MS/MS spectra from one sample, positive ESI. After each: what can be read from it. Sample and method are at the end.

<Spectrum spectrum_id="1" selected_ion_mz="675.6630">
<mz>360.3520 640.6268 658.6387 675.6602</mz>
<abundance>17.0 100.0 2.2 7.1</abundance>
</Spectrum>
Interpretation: Best ion formula, uncertain: C45H87O3+. This ion alone may not settle the call. RT 9.4 min.

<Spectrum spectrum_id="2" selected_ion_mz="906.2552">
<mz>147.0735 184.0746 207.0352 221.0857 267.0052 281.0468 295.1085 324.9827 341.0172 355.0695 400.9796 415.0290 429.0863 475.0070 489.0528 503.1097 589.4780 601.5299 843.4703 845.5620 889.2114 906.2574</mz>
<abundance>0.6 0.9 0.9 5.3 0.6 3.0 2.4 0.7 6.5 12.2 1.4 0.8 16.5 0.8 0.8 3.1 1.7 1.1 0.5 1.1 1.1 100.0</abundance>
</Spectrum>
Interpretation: Likely siloxane background ion. (p = 0.95). RT 9.4 min.

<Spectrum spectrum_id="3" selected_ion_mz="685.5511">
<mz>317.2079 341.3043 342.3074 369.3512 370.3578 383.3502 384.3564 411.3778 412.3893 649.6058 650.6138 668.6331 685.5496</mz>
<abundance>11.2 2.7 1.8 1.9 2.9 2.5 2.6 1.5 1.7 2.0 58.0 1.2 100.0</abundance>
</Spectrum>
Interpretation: The ion is C45H74NaO3+. This ion alone may not settle the call. RT 9.5 min.

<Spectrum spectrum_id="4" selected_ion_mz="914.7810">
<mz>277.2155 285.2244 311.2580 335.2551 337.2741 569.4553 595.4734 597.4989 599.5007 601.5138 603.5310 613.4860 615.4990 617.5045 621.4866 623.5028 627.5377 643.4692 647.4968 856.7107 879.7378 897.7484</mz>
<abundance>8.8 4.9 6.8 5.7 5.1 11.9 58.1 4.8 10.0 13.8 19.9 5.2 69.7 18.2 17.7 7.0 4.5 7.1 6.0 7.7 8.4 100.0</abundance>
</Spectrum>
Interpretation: The ion is C57H104NO7+. RT 9.5 min.

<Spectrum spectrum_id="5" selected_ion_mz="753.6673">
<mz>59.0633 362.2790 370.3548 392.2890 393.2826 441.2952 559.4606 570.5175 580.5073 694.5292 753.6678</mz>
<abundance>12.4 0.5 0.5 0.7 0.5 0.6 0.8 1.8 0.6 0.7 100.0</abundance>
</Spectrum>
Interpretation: The ion is C45H89N2O6+. This ion alone may not settle the call. RT 9.5 min.

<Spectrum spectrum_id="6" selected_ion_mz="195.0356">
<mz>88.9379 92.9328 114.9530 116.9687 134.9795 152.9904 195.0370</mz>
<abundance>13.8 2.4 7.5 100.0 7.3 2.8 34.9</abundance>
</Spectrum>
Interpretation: Likely inorganic or metal-containing ion. (p = 0.80). RT 9.6 min.

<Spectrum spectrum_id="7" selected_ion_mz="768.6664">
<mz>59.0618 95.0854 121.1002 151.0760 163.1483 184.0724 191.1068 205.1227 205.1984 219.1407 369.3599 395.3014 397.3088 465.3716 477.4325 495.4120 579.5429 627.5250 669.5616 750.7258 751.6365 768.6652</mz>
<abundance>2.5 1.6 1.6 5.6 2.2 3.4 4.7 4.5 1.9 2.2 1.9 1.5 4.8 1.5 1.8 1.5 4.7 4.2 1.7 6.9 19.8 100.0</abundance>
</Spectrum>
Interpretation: Best ion formula, uncertain: C53H86NO2+. Class: Prenol lipids. (p = 0.75). RT 9.6 min.
Peaks:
  768.6652 C53H86NO2+ (precursor)
  751.6365 C53H83O2+ loss of NH3
  669.5616 C47H73O2+ loss of C6H13N
  579.5429 C40H69NO+•
  465.3716 C32H49O2+
  397.3088 C27H41O2+
  205.1227 C13H17O2+
  191.1068 C12H15O2+
  163.1483 C12H19+
  151.0760 C9H11O2+
  95.0854 C7H11+

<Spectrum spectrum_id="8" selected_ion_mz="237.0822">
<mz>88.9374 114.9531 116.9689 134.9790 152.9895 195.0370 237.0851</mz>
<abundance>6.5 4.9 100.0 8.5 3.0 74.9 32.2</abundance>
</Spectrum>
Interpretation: Probably not a sample metabolite as such: calcium adduct ion, CaC8H21O3S+. (p = 0.93). RT 9.6 min.

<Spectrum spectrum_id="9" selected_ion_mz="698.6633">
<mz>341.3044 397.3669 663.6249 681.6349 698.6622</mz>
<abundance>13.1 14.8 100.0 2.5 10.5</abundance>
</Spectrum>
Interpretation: The ion is C43H88NO5+. This scan alone may not settle the call. RT 9.6 min.

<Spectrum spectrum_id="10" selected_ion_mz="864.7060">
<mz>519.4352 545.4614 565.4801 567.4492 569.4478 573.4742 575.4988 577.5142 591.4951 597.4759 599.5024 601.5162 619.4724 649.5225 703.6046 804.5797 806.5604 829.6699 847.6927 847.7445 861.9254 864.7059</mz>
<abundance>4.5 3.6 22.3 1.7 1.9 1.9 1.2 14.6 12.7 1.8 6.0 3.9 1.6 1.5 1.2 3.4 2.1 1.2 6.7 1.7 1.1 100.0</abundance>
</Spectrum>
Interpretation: Best ion formula, uncertain: C55H94NO6+. RT 9.6 min.

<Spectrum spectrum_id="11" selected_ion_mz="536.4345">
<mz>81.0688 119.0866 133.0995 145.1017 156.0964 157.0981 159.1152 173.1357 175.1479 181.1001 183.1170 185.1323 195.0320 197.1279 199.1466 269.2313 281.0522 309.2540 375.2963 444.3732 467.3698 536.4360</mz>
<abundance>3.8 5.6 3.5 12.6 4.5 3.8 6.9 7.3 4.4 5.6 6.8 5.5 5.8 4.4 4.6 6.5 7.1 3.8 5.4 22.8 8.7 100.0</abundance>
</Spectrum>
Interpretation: By mass alone: 145.1017 C11H13+, 119.0866 C9H11+. RT 9.7 min.

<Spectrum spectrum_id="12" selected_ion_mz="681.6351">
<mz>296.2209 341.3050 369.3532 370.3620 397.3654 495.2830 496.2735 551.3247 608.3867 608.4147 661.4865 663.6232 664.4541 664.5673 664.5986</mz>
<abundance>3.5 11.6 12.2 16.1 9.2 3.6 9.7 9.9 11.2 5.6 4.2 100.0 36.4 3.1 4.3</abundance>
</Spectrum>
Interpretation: The ion is C43H85O5+. RT 9.7 min.

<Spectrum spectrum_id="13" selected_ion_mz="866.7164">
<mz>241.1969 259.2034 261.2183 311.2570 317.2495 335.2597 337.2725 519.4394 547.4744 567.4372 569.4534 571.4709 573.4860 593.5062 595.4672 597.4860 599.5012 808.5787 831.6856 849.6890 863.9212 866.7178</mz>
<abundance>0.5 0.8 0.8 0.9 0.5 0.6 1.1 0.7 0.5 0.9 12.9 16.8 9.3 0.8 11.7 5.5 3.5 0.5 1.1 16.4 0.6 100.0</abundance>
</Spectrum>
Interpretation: The ion is C55H96NO6+. RT 9.7 min.

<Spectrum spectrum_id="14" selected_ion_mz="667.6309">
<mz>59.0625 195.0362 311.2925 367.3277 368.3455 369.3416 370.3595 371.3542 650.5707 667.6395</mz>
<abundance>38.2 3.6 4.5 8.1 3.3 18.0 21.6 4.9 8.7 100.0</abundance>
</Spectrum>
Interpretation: Best ion formula, uncertain: C41H83N2O4+. This ion alone may not settle the call. RT 9.8 min.

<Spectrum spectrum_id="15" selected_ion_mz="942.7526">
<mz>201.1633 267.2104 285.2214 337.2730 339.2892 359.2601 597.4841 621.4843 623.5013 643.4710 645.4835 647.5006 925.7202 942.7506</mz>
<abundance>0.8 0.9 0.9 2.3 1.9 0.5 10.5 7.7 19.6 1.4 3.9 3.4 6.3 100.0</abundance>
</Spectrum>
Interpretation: The ion is C61H100NO6+. RT 9.8 min.

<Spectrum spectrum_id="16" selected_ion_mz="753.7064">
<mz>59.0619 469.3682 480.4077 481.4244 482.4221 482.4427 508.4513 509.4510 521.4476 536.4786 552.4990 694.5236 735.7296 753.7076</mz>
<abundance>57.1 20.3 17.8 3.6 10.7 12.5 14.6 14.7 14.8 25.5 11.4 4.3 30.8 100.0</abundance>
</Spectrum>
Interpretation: The ion is C46H93N2O5+. This ion alone may not settle the call. RT 9.8 min.

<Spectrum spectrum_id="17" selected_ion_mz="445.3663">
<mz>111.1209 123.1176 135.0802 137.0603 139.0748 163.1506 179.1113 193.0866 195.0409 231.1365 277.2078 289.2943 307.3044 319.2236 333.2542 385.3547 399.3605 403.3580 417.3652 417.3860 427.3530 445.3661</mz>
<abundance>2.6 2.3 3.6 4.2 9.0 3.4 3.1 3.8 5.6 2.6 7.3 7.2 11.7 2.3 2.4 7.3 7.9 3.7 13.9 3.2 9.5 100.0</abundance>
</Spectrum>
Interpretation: Best ion formula, uncertain: C29H49O3+. RT 9.9 min.

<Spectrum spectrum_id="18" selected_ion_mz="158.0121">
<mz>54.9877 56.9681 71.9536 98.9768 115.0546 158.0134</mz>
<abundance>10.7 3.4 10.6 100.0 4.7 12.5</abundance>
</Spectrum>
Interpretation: Likely inorganic or metal-containing ion. (p = 0.80). RT 10.0 min.

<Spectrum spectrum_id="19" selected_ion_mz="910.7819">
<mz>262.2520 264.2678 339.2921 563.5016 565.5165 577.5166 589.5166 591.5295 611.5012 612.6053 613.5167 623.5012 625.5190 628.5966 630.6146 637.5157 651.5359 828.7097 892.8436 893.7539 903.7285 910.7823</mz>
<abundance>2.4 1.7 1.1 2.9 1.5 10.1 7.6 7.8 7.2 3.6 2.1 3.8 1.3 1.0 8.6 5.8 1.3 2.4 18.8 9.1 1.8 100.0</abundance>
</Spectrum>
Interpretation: The ion is C58H104NO6+. Class: Glycerolipids. (p = 0.99). RT 10.4 min.
Peaks:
  910.7823 C58H104NO6+ (precursor)
  828.7097 C52H94NO6+ loss of C6H10
  651.5359 C43H71O4+
  637.5157 C42H69O4+
  630.6146 C46H78+•
  625.5190 C41H69O4+
  623.5012 C41H67O4+
  613.5167 C40H69O4+
  611.5012 C40H67O4+
  589.5166 C38H69O4+
  577.5166 C37H69O4+
  565.5165 C36H69O4+
  563.5016 C36H67O4+
  339.2921 C21H39O3+
  264.2678 C18H34N+
  262.2520 C18H32N+

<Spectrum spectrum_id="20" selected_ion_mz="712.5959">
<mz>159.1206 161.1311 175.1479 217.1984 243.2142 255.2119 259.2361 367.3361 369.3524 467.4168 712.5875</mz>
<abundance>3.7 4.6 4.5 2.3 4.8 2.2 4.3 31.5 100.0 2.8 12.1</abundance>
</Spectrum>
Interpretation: A weak lead: CE 22:7, C49H74O2, [M+NH4]+. (p = 0.64). RT 10.4 min.
Peaks:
  369.3524 C27H45+
  367.3361 C27H43+
  175.1479 C13H19+

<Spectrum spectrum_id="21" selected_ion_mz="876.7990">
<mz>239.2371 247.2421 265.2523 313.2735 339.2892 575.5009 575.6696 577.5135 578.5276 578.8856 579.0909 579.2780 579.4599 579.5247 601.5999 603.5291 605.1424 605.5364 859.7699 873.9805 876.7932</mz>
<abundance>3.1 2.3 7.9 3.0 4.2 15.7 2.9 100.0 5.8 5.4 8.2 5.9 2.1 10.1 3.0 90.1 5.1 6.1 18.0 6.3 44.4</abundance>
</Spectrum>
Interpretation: Best ion formula, uncertain: C55H106NO6+. This ion alone may not settle the call. RT 10.7 min.

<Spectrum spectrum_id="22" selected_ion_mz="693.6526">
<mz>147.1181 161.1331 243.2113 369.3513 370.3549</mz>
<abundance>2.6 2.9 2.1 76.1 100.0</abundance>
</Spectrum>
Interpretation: Best ion formula, uncertain: C48H85O2+. RT 10.9 min.

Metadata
Organism or sample type: Homo sapiens
Clinical group: bipolar disorder (type I)
Material: fasted plasma
Method: positive mode QTOF
Title: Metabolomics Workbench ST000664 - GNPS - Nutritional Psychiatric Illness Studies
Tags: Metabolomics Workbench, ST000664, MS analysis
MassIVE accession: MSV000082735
